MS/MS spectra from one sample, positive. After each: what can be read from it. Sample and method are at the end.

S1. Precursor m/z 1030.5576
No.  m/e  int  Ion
1  91.9304  7
2  131.9260  6
3  176.8665  6
4  322.9089  6
5  375.2375  14
6  432.2625  8
7  561.3008  13
8  580.2212  7
9  589.2968  9
10  896.9119  7
11  941.5367  10
12  941.7292  7
13  1013.5234  29  C46H74N10NaO14+ loss of NH3
14  1030.5577  100  C46H77N11NaO14+ (precursor)
Identity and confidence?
[M+Na]+ of C46H77N11O14; a weak lead is CCC(C)C(NC(=O)C(CCC(=O)O)NC(=O)C(CC(C)C)NC(=O)C(CCC(N)=O)NC(=O)C1CCCN1C(=O)C(N)C(C)C)C(=O)NC(C(=O)N1CCCC1C(=O)NC(CC(N)=O)C(=O)O)C(C)C or something close to it. This ion alone may not settle the call. Estimated probability 0.51. Eluted at 160 s.

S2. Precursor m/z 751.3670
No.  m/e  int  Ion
1  120.0809  31  C8H10N+
2  136.0759  75  C8H10NO+
3  166.0865  54  C9H12NO2+
4  169.1338  91  C9H17N2O+
5  181.0973  21  C9H13N2O2+
6  197.1287  69  C10H17N2O2+
7  209.0925  25  C10H13N2O3+
8  233.1288  66  C13H17N2O2+
9  261.1234  63  C14H17N2O3+
10  263.1391  100  C14H19N2O3+
11  326.1713  57  C15H24N3O5+
12  342.1818  28  C19H24N3O3+
13  489.2349  91  C24H33N4O7+
14  751.3669  59  C38H51N6O10+ (precursor)
Best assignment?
Likely CC(C)C(NC(=O)C1CCCN1C(=O)C(N)Cc1ccc(O)cc1)C(=O)NC(CCC(=O)O)C(=O)N1CCCC1C(=O)NC(Cc1ccccc1)C(=O)O or a close isomer (C38H50N6O10, [M+H]+). Class: Carboxylic acids and derivatives. Estimated probability 0.79. Eluted at 160 s.
Chance of each structure for C38H50N6O10 [M+H]+: 0.79 CC(C)C(NC(=O)C1CCCN1C(=O)C(N)Cc1ccc(O)cc1)C(=O)NC(CCC(=O)O)C(=O)N1CCCC1C(=O)NC(Cc1ccccc1)C(=O)O | 0.21 other

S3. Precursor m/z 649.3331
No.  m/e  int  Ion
1  195.0744  3  C7H12N2NaO3+
2  292.1266  7
3  393.1903  3
4  405.2118  3
5  439.1957  14
6  535.2643  2
7  536.2485  47
8  649.3332  100  C32H46N6NaO7+ (precursor)
What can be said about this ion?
Likely Isoleucine, L-prolyl-phenylalanyl-prolylglycyl-prolyl-, CCC(C)C(NC(=O)C1CCCN1C(=O)CNC(=O)C1CCCN1C(=O)C(Cc1ccccc1)NC(=O)C1CCCN1)C(=O)O or a close isomer (C32H46N6O7, [M+Na]+). Class: Polypeptides. Estimated probability 0.70. Eluted at 161 s.
Chance of each structure for C32H46N6O7 [M+Na]+: 0.70 Isoleucine, L-prolyl-phenylalanyl-prolylglycyl-prolyl-, CCC(C)C(NC(=O)C1CCCN1C(=O)CNC(=O)C1CCCN1C(=O)C(Cc1ccccc1)NC(=O)C1CCCN1)C(=O)O | 0.03 CC(C)CC(NC(=O)C1CCCN1C(=O)CNC(=O)C1CCCN1C(=O)C(Cc1ccccc1)NC(=O)C1CCCN1)C(=O)O (in silico) | 0.27 other

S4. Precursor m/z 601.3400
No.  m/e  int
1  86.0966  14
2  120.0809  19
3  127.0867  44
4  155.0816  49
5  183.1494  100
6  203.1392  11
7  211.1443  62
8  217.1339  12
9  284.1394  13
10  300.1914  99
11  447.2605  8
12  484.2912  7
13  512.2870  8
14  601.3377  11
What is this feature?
Small ions: 120.0809 C8H10N+, 86.0966 C5H12N+. Often a marker: 120.0809 (phenylalanine immonium); isomers are possible. Eluted at 161 s.

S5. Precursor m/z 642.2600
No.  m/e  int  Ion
1  86.0965  7  C5H12N+
2  120.0808  13  C8H10N+
3  199.1077  15  C9H15N2O3+
4  217.1339  40  C13H17N2O+
5  218.1371  27  C9H17N5Na+
6  227.1029  34  C10H15N2O4+
7  228.1060  11
8  245.1298  26
9  246.1321  22
10  416.1606  14
11  472.2265  15
12  513.2151  26  C24H34N4NaO5S+ loss of C5H7NO3
13  545.2047  8
14  642.2538  100  C29H41N5NaO8S+ (precursor)
Which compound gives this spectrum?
Likely formula C29H41N5O8S ([M+Na]+, ion C29H41N5NaO8S+). Class: Polypeptides. This ion alone may not settle the call. Estimated probability 0.88. Eluted at 162 s.

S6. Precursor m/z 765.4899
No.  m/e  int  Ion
1  86.0966  14  C5H12N+
2  147.0766  25  C5H11N2O3+
3  169.1338  16  C9H17N2O+
4  183.1493  7  C10H19N2O+
5  185.1653  13  C10H21N2O+
6  197.1287  7  C10H17N2O2+
7  211.1443  11  C11H19N2O2+
8  213.1601  18  C11H21N2O2+
9  227.1026  6  C10H15N2O4+
10  244.1294  100
11  310.2122  11  C16H28N3O3+
12  423.2962  6
13  440.2513  17  C20H34N5O6+
14  522.3650  7
Best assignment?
Likely formula C37H64N8O9 ([M+H]+, ion C37H65N8O9+). Estimated probability 0.76. Eluted at 164 s.

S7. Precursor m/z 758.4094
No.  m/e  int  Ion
1  120.0810  6  C8H10N+
2  171.1131  5  C8H15N2O2+
3  183.1132  5  C9H15N2O2+
4  199.1080  40  C9H15N2O3+
5  217.1340  37  C13H17N2O+
6  227.1031  59
7  229.1187  20
8  245.1309  14
9  247.1290  6
10  268.1656  8  C13H22N3O3+
11  326.1718  5
12  344.1823  100
13  387.2393  5
14  588.3041  30
Best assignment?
Likely formula C37H55N7O10 ([M+H]+, ion C37H56N7O10+). Estimated probability 0.82. Eluted at 164 s.
Chance of each structure for C37H55N7O10 [M+H]+: 0.15 CC(NC(=O)C(N)C(C)C)C(=O)N1CCCC1C(=O)NC(Cc1ccccc1)C(=O)N1CCCC1C(=O)NC(CCC(=O)O)C(=O)NC(C(=O)O)C(C)C (in silico) | 0.85 other

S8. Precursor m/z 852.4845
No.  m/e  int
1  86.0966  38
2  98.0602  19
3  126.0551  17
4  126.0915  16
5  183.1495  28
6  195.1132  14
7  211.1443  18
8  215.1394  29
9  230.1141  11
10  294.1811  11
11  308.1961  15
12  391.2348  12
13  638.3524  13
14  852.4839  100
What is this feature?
Small ions: 86.0966 C5H12N+. Often a marker: 86.0966 (leucine or isoleucine immonium); isomers are possible. Eluted at 165 s.

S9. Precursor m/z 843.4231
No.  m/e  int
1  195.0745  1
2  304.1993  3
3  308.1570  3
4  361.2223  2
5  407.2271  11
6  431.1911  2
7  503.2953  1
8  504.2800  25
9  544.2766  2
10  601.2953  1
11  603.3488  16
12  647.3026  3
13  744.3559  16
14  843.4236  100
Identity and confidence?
Tentative composition C38H60N8NaO12+. Estimated probability 0.58. Eluted at 165 s.
Chance of each structure for C38H60N8O12 [M+Na]+: 0.10 CC(C)CC(NC(=O)C(NC(=O)C1CCCN1C(=O)C(CCC(=O)O)NC(=O)C1CCC(=O)N1)C(C)C)C(=O)NCC(=O)N1CCCC1C(=O)NC(C(=O)O)C(C)C (in silico) | 0.90 other

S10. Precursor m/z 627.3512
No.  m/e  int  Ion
1  86.0966  12  C5H12N+
2  104.0528  5
3  120.0808  6  C8H10N+
4  127.0867  15  C6H11N2O+
5  155.0816  35  C7H11N2O2+
6  183.1495  10  C10H19N2O+
7  217.1346  27  C13H17N2O+
8  229.1549  100  C11H21N2O3+
9  245.1290  12  C14H17N2O2+
10  286.1760  26  C13H24N3O4+
11  337.2230  5
12  340.1327  7  C23H18NO2+
13  383.2295  82  C18H31N4O5+
14  627.3506  17  C32H47N6O7+ (precursor)
Annotation?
Likely Isoleucine, L-prolyl-phenylalanyl-prolylglycyl-prolyl-, CCC(C)C(NC(=O)C1CCCN1C(=O)CNC(=O)C1CCCN1C(=O)C(Cc1ccccc1)NC(=O)C1CCCN1)C(=O)O or a close isomer (C32H46N6O7, [M+H]+). Class: Polypeptides. Estimated probability 0.72. Eluted at 166 s.
Chance of each structure for C32H46N6O7 [M+H]+: 0.72 Isoleucine, L-prolyl-phenylalanyl-prolylglycyl-prolyl-, CCC(C)C(NC(=O)C1CCCN1C(=O)CNC(=O)C1CCCN1C(=O)C(Cc1ccccc1)NC(=O)C1CCCN1)C(=O)O | 0.03 CC(C)CC(NC(=O)C1CCCN1C(=O)CNC(=O)C1CCCN1C(=O)C(Cc1ccccc1)NC(=O)C1CCCN1)C(=O)O (in silico) | 0.25 other

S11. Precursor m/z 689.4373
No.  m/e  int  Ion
1  86.0966  4  C5H12N+
2  110.0714  41  C5H8N3+
3  138.0663  5  C6H8N3O+
4  178.1340  13  C10H16N3+
5  183.1494  12  C10H19N2O+
6  206.1291  4
7  211.1443  8  C11H19N2O2+
8  223.1557  39
9  229.1549  100  C11H21N2O3+
10  251.1503  45
11  364.2348  4
12  439.2918  16
13  461.2874  10
14  689.4357  18  C34H57N8O7+ (precursor)
Best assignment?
[M+H]+ of C34H56N8O7; a weak lead is CC(C)CC(NC(=O)C1CCCN1C(=O)C(CC(C)C)NC(=O)C1CCCN1C(=O)C(CC(C)C)NC(=O)C(N)Cc1cnc[nH]1)C(=O)O or something close to it. Estimated probability 0.51. Eluted at 167 s.
Chance of each structure for C34H56N8O7 [M+H]+: 0.31 CC(C)CC(NC(=O)C1CCCN1C(=O)C(CC(C)C)NC(=O)C1CCCN1C(=O)C(CC(C)C)NC(=O)C(N)Cc1cnc[nH]1)C(=O)O | 0.04 CC(C)CC(N)C(=O)NC(Cc1cnc[nH]1)C(=O)NC(CC(C)C)C(=O)N1CCCC1C(=O)NC(CC(C)C)C(=O)N1CCCC1C(=O)O | 0.65 other

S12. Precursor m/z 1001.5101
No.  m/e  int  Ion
1  120.0809  32  C8H10N+
2  136.0757  31  C8H10NO+
3  155.0817  95  C7H11N2O2+
4  183.1494  100  C10H19N2O+
5  217.1337  20  C13H17N2O+
6  230.1138  64
7  233.1286  26  C13H17N2O2+
8  240.1708  18  C12H22N3O2+
9  252.1345  41  C12H18N3O3+
10  261.1232  18  C14H17N2O3+
11  337.2236  72
12  365.2193  27
13  594.3257  24
14  1001.5136  38  C50H69N10O12+ (precursor)
Annotation?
[M+H]+ of C50H68N10O12; a weak lead is CCC(C)C(NC(=O)C1CCCN1C(=O)CNC(=O)C1CCCN1C(=O)C(Cc1ccccc1)NC(=O)C1CCCN1C(=O)C(N)Cc1ccc(O)cc1)C(=O)N1CCCC1C(=O)NC(CC(N)=O)C(=O)O or something close to it. Estimated probability 0.52. Eluted at 167 s.
Chance of each structure for C50H68N10O12 [M+H]+: 0.39 CCC(C)C(NC(=O)C1CCCN1C(=O)CNC(=O)C1CCCN1C(=O)C(Cc1ccccc1)NC(=O)C1CCCN1C(=O)C(N)Cc1ccc(O)cc1)C(=O)N1CCCC1C(=O)NC(CC(N)=O)C(=O)O | 0.61 other

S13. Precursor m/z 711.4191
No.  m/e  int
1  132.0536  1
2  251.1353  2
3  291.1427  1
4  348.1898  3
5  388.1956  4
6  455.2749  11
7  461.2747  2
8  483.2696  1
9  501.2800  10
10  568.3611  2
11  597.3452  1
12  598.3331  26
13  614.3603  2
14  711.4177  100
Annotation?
Likely formula C34H56N8O7 ([M+Na]+, ion C34H56N8NaO7+). Estimated probability 0.99. Eluted at 167 s.
Chance of each structure for C34H56N8O7 [M+Na]+: 0.27 CC(C)CC(NC(=O)C1CCCN1C(=O)C(CC(C)C)NC(=O)C1CCCN1C(=O)C(CC(C)C)NC(=O)C(N)Cc1cnc[nH]1)C(=O)O | 0.73 other

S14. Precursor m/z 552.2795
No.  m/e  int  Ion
1  188.0684  2
2  195.0742  5  C7H12N2NaO3+
3  296.1366  11
4  306.1191  1
5  324.1317  4
6  342.1429  26
7  438.2117  3
8  439.1956  62
9  552.2797  100  C27H39N5NaO6+ (precursor)
What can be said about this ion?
[M+Na]+ of C27H39N5O6; a weak lead is CC(C)CC(NC(=O)C1CCCN1C(=O)C(Cc1ccccc1)NC(=O)C1CCCN1C(=O)CN)C(=O)O or something close to it. Class: Polypeptides. Estimated probability 0.52. Eluted at 167 s.
Chance of each structure for C27H39N5O6 [M+Na]+: 0.30 CCC(C)C(NC(=O)C1CCCN1C(=O)C(Cc1ccccc1)NC(=O)C1CCCN1C(=O)CN)C(=O)O | 0.19 CC(C)CC(NC(=O)C1CCCN1C(=O)C(Cc1ccccc1)NC(=O)C1CCCN1C(=O)CN)C(=O)O | 0.51 other

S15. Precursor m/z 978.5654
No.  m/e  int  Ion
1  86.0967  9  C5H12N+
2  115.0866  13  C5H11N2O+
3  198.1240  7  C9H16N3O2+
4  226.1190  50  C10H16N3O3+
5  229.1550  69  C11H21N2O3+
6  243.1092  6
7  323.1355  6
8  326.2076  100
9  340.1622  47
10  425.2489  8
11  453.2448  19
12  635.3512  15
13  636.3384  7
14  653.3630  17
Which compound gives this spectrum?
Likely formula C45H75N11O13 ([M+H]+, ion C45H76N11O13+). Estimated probability 0.76. Eluted at 168 s.

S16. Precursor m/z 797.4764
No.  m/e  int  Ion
1  84.0446  27  C4H6NO+
2  86.0966  25  C5H12N+
3  101.0711  60  C4H9N2O+
4  115.0867  25  C5H11N2O+
5  169.1336  22  C9H17N2O+
6  197.1286  28  C10H17N2O2+
7  226.1190  100  C10H16N3O3+
8  325.1872  18
9  339.2032  30
10  438.2718  15
11  468.2458  20
12  567.3143  29
13  680.3987  22
14  797.4790  45  C37H65N8O11+ (precursor)
Annotation?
Likely formula C37H64N8O11 ([M+H]+, ion C37H65N8O11+). Estimated probability 0.83. Eluted at 168 s.

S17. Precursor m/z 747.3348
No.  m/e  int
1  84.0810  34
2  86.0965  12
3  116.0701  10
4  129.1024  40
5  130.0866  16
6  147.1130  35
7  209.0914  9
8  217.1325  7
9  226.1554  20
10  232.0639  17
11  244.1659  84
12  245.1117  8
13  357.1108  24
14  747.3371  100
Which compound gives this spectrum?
Small ions: 116.0701 C5H10NO2+, 86.0965 C5H12N+, 84.0810 C5H10N+. Often a marker: 84.0810 (lysine or pipecolate immonium); isomers are possible. Eluted at 169 s.

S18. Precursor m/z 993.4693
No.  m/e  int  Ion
1  86.0966  25  C5H12N+
2  101.0712  20  C4H9N2O+
3  116.0707  24  C5H10NO2+
4  120.0809  20  C8H10N+
5  136.0759  22  C8H10NO+
6  230.0775  40
7  233.1287  100  C13H17N2O2+
8  247.1041  21
9  261.1234  78  C14H17N2O3+
10  279.1339  15
11  358.1362  30
12  376.1874  43
13  505.2056  26
14  618.2897  26
Which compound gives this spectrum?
Likely formula C47H64N10O14 ([M+H]+, ion C47H65N10O14+). Estimated probability 0.72. Eluted at 169 s.

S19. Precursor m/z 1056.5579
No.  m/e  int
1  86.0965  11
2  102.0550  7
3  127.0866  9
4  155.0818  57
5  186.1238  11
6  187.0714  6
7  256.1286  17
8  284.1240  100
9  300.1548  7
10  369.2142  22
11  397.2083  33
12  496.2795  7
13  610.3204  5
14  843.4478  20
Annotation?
Small ions: 102.0550 C4H8NO2+, 86.0965 C5H12N+. Eluted at 169 s.

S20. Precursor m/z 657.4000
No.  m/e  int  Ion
1  86.0967  4
2  98.0603  5  C5H8NO+
3  120.0811  5  C8H10N+
4  126.0551  7  C6H8NO2+
5  169.1336  5  C9H17N2O+
6  171.1493  8  C9H19N2O+
7  195.1133  6  C10H15N2O2+
8  197.1290  4  C10H17N2O2+
9  199.1440  11  C10H19N2O2+
10  217.1344  2
11  263.1390  59  C14H19N2O3+
12  360.1924  100  C19H26N3O4+
13  459.2617  9  C24H35N4O5+ loss of C10H18N2O2
Annotation?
Likely CC(C)C(N)C(=O)NC(C(=O)NC(C(=O)N1CCCC1C(=O)N1CCCC1C(=O)NC(Cc1ccccc1)C(=O)O)C(C)C)C(C)C or a close isomer (C34H52N6O7, [M+H]+). Class: Polypeptides. Estimated probability 0.71. Eluted at 172 s.
Chance of each structure for C34H52N6O7 [M+H]+: 0.71 CC(C)C(N)C(=O)NC(C(=O)NC(C(=O)N1CCCC1C(=O)N1CCCC1C(=O)NC(Cc1ccccc1)C(=O)O)C(C)C)C(C)C | 0.29 other

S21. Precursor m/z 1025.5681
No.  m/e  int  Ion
1  98.0602  21  C5H8NO+
2  120.0809  100  C8H10N+
3  126.0552  22  C6H8NO2+
4  195.1129  25  C10H15N2O2+
5  217.1339  59  C13H17N2O+
6  245.1326  47
7  342.1817  54  C19H24N3O3+
8  358.2131  16  C20H28N3O3+
9  427.2713  23
10  455.2659  36
11  472.2923  17
12  583.3251  42
13  781.4607  37
14  827.4315  84
What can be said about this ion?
Tentative composition C50H77N10O13+. Estimated probability 0.53. Eluted at 173 s.

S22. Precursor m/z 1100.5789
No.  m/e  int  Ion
1  120.0808  9  C8H10N+
2  136.0759  23  C8H10NO+
3  155.0816  87  C7H11N2O2+
4  183.1494  100  C10H19N2O+
5  217.1339  46  C13H17N2O+
6  230.1137  61
7  235.1444  21  C13H19N2O2+
8  240.1708  20  C12H22N3O2+
9  245.1287  20  C14H17N2O2+
10  252.1345  38  C12H18N3O3+
11  263.1389  17  C14H19N2O3+
12  337.2236  87
13  365.2191  39
14  594.3251  40
What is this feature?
[M+H]+ of C55H77N11O13; a weak lead is CCC(C)C(NC(=O)C1CCCN1C(=O)CNC(=O)C1CCCN1C(=O)C(Cc1ccccc1)NC(=O)C1CCCN1C(=O)C(Cc1ccc(O)cc1)NC(=O)C(N)C(C)C)C(=O)N1CCCC1C(=O)NC(CC(N)=O)C(=O)O or something close to it. Class: Carboxylic acids and derivatives. Estimated probability 0.51. Eluted at 173 s.
Chance of each structure for C55H77N11O13 [M+H]+: 0.20 CCC(C)C(NC(=O)C1CCCN1C(=O)CNC(=O)C1CCCN1C(=O)C(Cc1ccccc1)NC(=O)C1CCCN1C(=O)C(Cc1ccc(O)cc1)NC(=O)C(N)C(C)C)C(=O)N1CCCC1C(=O)NC(CC(N)=O)C(=O)O | 0.80 other

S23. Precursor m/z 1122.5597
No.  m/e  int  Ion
1  314.9223  2
2  359.2075  10
3  448.1115  2
4  501.2519  9
5  502.2667  2
6  527.2978  10
7  603.3306  8
8  655.3210  16
9  865.4585  22
10  911.4557  4
11  1008.5251  9
12  1033.5470  27
13  1105.5310  35  C55H74N10NaO13+ loss of NH3
14  1122.5596  100  C55H77N11NaO13+ (precursor)
Which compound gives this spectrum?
Likely formula C55H77N11O13 ([M+Na]+, ion C55H77N11NaO13+). Class: Carboxylic acids and derivatives. This ion alone may not settle the call. Estimated probability 0.90. Eluted at 174 s.

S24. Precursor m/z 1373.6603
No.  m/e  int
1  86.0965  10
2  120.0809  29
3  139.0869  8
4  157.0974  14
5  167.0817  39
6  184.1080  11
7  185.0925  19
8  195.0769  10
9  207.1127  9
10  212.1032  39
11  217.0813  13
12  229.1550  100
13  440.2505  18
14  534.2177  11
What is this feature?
Small ions: 120.0809 C8H10N+, 86.0965 C5H12N+. Often a marker: 120.0809 (phenylalanine immonium); isomers are possible. Eluted at 174 s.

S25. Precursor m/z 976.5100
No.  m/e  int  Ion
1  136.0759  32  C8H10NO+
2  155.0815  77  C7H11N2O2+
3  183.1494  96  C10H19N2O+
4  212.0668  35
5  217.1339  59  C13H17N2O+
6  233.1287  44  C13H17N2O2+
7  245.1283  31  C14H17N2O2+
8  261.1227  42
9  337.2233  62
10  340.1255  58
11  365.2189  31
12  470.2610  100
13  487.1959  28
14  714.3845  27
Identity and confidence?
Tentative composition C49H70N9O12+. Estimated probability 0.59. Eluted at 175 s.

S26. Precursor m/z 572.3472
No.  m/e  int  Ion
1  98.0602  19  C5H8NO+
2  120.0809  29  C8H10N+
3  126.0551  20  C6H8NO2+
4  169.1338  68  C9H17N2O+
5  195.1129  7  C10H15N2O2+
6  197.1287  56  C10H17N2O2+
7  217.1339  43  C13H17N2O+
8  245.1286  30  C14H17N2O2+
9  263.1388  7  C14H19N2O3+
10  279.1704  20  C15H23N2O3+
11  360.1922  8  C19H26N3O4+
12  376.2240  31  C20H30N3O4+ loss of C10H16N2O2
13  459.2198  11
14  473.2765  100  C25H37N4O5+ loss of C5H9NO
Best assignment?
[M+H]+ of C30H45N5O6; a weak lead is CC(C)CC(NC(=O)C(Cc1ccccc1)NC(=O)C1CCCN1C(=O)C1CCCN1C(=O)C(N)C(C)C)C(=O)O or something close to it. Class: Polypeptides. Estimated probability 0.57. Eluted at 176 s.
Chance of each structure for C30H45N5O6 [M+H]+: 0.57 CC(C)CC(NC(=O)C(Cc1ccccc1)NC(=O)C1CCCN1C(=O)C1CCCN1C(=O)C(N)C(C)C)C(=O)O | 0.05 CCC(C)C(NC(=O)C(Cc1ccccc1)NC(=O)C1CCCN1C(=O)C1CCCN1C(=O)C(N)C(C)C)C(=O)O (in silico) | 0.38 other

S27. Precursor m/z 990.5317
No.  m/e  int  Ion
1  136.0759  27  C8H10NO+
2  155.0816  69  C7H11N2O2+
3  183.1496  84  C10H19N2O+
4  211.1444  27  C11H19N2O2+
5  217.1344  66  C13H17N2O+
6  235.1452  22  C13H19N2O2+
7  240.1714  18  C12H22N3O2+
8  245.1295  17  C14H17N2O2+
9  252.1342  23  C12H18N3O3+
10  330.2029  19
11  337.2240  62
12  365.2200  35
13  484.2770  100
14  728.3961  21
What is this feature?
Likely formula C50H71N9O12 ([M+H]+, ion C50H72N9O12+). Estimated probability 0.81. Eluted at 177 s.

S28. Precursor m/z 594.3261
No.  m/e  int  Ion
1  86.0970  11  C5H12N+
2  116.0709  14  C5H10NO2+
3  127.0868  14  C6H11N2O+
4  155.0817  82  C7H11N2O2+
5  183.1494  92  C10H19N2O+
6  186.1237  13  C8H16N3O2+
7  230.1139  42
8  240.1711  15  C12H22N3O2+
9  252.1343  32  C12H18N3O3+
10  334.1761  9  C17H24N3O4+
11  337.2235  83
12  365.2185  39
13  481.2436  20
14  594.3293  100  C27H44N7O8+ (precursor)
Best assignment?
[M+H]+ of C27H43N7O8; a weak lead is CCC(C)C(NC(=O)C1CCCN1C(=O)CNC(=O)C1CCCN1)C(=O)N1CCCC1C(=O)NC(CC(N)=O)C(=O)O or something close to it. Estimated probability 0.69. Eluted at 177 s.
Chance of each structure for C27H43N7O8 [M+H]+: 0.69 CCC(C)C(NC(=O)C1CCCN1C(=O)CNC(=O)C1CCCN1)C(=O)N1CCCC1C(=O)NC(CC(N)=O)C(=O)O | 0.04 CC(C)CC(NC(=O)C1CCCN1C(=O)CNC(=O)C1CCCN1)C(=O)N1CCCC1C(=O)NC(CC(N)=O)C(=O)O (in silico) | 0.27 other

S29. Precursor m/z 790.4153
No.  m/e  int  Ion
1  120.0809  31  C8H10N+
2  127.0867  18  C6H11N2O+
3  136.0758  29  C8H10NO+
4  155.0817  40  C7H11N2O2+
5  183.1494  8  C10H19N2O+
6  217.1340  14  C13H17N2O+
7  229.1550  100  C11H21N2O3+
8  233.1286  24  C13H17N2O2+
9  245.1285  8  C14H17N2O2+
10  261.1233  15  C14H17N2O3+
11  286.1760  27
12  383.2295  50
13  530.2968  10
14  790.4146  42  C41H56N7O9+ (precursor)
What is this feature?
Likely CCC(C)C(NC(=O)C1CCCN1C(=O)CNC(=O)C1CCCN1C(=O)C(Cc1ccccc1)NC(=O)C1CCCN1C(=O)C(N)Cc1ccc(O)cc1)C(=O)O or a close isomer (C41H55N7O9, [M+H]+). Estimated probability 0.72. Eluted at 178 s.
Chance of each structure for C41H55N7O9 [M+H]+: 0.72 CCC(C)C(NC(=O)C1CCCN1C(=O)CNC(=O)C1CCCN1C(=O)C(Cc1ccccc1)NC(=O)C1CCCN1C(=O)C(N)Cc1ccc(O)cc1)C(=O)O | 0.28 other

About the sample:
Organism or sample type: Bacillus subtilis
Acquired on: Q Exactive
Material: whole cells
Medium: LB
Project: Bacilus subtilis fungus interaction II
